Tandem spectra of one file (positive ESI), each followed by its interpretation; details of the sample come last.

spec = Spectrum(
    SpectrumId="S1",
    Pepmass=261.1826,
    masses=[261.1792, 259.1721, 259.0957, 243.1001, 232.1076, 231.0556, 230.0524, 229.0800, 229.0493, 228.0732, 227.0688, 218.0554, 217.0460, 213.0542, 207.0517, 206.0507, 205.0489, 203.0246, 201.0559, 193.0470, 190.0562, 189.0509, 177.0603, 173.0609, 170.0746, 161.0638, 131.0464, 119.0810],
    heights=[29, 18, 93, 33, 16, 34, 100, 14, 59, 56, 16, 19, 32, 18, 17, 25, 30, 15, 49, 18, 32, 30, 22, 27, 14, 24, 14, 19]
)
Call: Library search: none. Formula: undetermined. tR 344 s.

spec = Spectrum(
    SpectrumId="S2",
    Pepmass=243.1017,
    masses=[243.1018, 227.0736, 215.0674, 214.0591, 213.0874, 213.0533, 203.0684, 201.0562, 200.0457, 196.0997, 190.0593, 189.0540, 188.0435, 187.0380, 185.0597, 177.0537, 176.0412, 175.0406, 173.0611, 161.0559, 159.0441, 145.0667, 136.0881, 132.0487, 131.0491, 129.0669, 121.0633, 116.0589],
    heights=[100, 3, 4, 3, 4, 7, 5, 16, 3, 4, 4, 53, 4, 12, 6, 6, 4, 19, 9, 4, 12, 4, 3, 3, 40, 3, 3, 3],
    ion=["C15H15O3+ (precursor)", "", "", "", "", "", "", "", "", "", "", "C11H9O3+ loss of C4H6", "", "C11H7O3+ loss of C4H8", "C12H9O2+ loss of C3H6O", "C10H9O3+ loss of C5H6", "", "", "", "", "C10H7O2+ loss of C5H8O", "", "", "", "C9H7O+", "", "", ""]
)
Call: Ion formula C15H15O3+; adduct and structure open. A better scan would help confirm this. (p = 0.98). tR 345 s.

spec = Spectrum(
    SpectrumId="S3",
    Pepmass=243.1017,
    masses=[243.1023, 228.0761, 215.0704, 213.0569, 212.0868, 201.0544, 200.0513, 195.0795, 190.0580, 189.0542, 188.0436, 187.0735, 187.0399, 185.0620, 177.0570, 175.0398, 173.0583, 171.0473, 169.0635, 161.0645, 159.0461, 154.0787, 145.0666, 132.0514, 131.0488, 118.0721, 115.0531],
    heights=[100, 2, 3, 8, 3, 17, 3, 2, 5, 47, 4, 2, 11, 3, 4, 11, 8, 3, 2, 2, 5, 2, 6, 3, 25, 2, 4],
    ion=["C15H15O3+ (precursor)", "", "C13H11O3+ loss of C2H4", "", "", "C12H9O3+ loss of C3H6", "", "C14H11O+ loss of CH4O2", "", "C11H9O3+ loss of C4H6", "", "", "", "", "", "C10H7O3+ loss of C5H8", "", "", "", "", "", "", "", "", "C9H7O+", "", ""]
)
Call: Ion C15H15O3+, likely [M+H]+ of C15H14O3; structure open. A better scan would help confirm this. (p = 0.74). tR 344 s.

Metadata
Organism or sample type: Citrus sinensis
Acquired on: maXis 4G
Study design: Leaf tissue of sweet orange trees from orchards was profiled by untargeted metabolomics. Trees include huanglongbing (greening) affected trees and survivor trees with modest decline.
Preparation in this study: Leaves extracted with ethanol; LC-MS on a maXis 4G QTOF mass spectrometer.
Material: leaf
Extract: ethanol
Method: maXis 4G LC-MS
Dataset: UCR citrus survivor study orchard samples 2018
